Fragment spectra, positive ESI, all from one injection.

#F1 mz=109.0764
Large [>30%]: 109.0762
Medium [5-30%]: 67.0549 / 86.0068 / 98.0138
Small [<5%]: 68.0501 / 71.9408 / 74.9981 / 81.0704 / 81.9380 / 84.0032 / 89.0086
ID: Likely formula C6H8N2 ([M+H]+, ion C6H9N2+). Eluted at 8.6 min.

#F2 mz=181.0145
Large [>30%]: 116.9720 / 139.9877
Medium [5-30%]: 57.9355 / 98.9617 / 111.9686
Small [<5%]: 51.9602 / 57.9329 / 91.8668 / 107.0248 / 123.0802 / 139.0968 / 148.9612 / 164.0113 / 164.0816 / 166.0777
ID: Reads as inorganic or metal-containing ion. Estimated probability 0.80. Eluted at 8.6 min.

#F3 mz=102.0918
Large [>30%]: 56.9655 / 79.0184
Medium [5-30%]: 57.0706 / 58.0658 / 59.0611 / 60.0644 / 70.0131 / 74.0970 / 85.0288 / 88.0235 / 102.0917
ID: Best ion formula, uncertain: C5H12NO+. Possibly formed in the source. Some main peaks are unassigned, so the spectrum may be mixed. Eluted at 8.7 min.

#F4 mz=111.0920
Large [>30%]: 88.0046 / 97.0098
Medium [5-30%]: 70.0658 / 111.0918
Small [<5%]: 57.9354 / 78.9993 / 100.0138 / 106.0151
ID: Ion formula C6H11N2+; adduct and structure open. This scan alone may not settle the call. Some main peaks are unassigned, so the spectrum may be mixed. Eluted at 8.8 min.

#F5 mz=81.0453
Large [>30%]: 54.0345 [C3H4N+ (loss of HCN)] / 81.0451 [C4H5N2+ (precursor)]
Medium [5-30%]: 73.0523 / 79.0547
ID: Likely formula C4H4N2 ([M+H]+, ion C4H5N2+). Estimated probability 0.72. Eluted at 8.7 min.
Chance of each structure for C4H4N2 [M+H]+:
Pyrimidine, c1cncnc1, p=10%
Pyrazine, c1cnccn1, p=8%
something else, p=82%

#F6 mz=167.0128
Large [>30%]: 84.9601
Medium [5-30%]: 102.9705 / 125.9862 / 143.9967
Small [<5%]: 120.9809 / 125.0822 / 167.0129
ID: Reads as inorganic or metal-containing ion. Estimated probability 0.80. Eluted at 8.6 min.

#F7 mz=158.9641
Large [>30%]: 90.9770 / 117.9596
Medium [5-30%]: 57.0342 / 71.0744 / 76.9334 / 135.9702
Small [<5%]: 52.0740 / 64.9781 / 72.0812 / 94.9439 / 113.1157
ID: Reads as inorganic or metal-containing ion. Estimated probability 0.80. Eluted at 8.6 min.

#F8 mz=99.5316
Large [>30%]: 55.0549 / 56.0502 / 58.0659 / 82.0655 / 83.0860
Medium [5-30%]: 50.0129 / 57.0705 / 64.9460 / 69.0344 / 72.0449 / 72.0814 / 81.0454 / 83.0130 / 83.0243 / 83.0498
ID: No annotation. Eluted at 8.7 min.

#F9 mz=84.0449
Large [>30%]: 84.0449 [C4H6NO+ (precursor)]
Medium [5-30%]: 56.0502 [C3H6N+ (loss of CO)] / 57.0535
Small [<5%]: 54.0608 / 67.0549
ID: Ion formula C4H6NO+; adduct and structure open. This scan alone may not settle the call. Estimated probability 0.98. Eluted at 8.7 min.

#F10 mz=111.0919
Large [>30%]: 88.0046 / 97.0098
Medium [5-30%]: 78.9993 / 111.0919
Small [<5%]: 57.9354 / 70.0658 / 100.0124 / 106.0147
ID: Ion formula C6H11N2+; adduct and structure open. This scan alone may not settle the call. Some main peaks are unassigned, so the spectrum may be mixed. Eluted at 8.6 min.

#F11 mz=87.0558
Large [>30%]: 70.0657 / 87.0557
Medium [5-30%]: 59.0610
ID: Ion formula C3H7N2O+; adduct and structure open. This scan alone may not settle the call. Eluted at 8.7 min.

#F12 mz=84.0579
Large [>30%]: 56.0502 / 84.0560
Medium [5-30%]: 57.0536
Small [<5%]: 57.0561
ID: Likely formula C3H5N3 ([M+H]+, ion C3H6N3+). Eluted at 8.8 min.

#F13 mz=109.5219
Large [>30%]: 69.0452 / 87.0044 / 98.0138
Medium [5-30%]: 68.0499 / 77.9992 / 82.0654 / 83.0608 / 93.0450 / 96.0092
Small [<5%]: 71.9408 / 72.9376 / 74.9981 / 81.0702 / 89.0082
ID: Unassigned. Eluted at 8.6 min.

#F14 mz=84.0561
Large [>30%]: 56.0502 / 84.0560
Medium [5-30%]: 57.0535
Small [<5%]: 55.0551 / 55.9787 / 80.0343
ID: Likely formula C3H5N3 ([M+H]+, ion C3H6N3+). Eluted at 8.6 min.

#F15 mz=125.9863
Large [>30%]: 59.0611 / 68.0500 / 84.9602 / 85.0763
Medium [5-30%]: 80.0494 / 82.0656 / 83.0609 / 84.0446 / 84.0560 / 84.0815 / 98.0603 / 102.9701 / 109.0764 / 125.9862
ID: Reads as inorganic or metal-containing ion. This scan alone may not settle the call. Estimated probability 0.76. Eluted at 8.8 min.

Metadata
Acquired on: Q Exactive Plus
Sample metadata: extract: methanol/dichloromethane/ethyl acetate/acetonitrile 1:1:1:1; setting: city: Ladera Ranch; method: C18 reverse phase, positive mode, Q Exactive Plus; state: CA; material: backyard soil
Dataset: Universtiy of Oklahoma USA soils 2019
Keywords: soil, citizen science
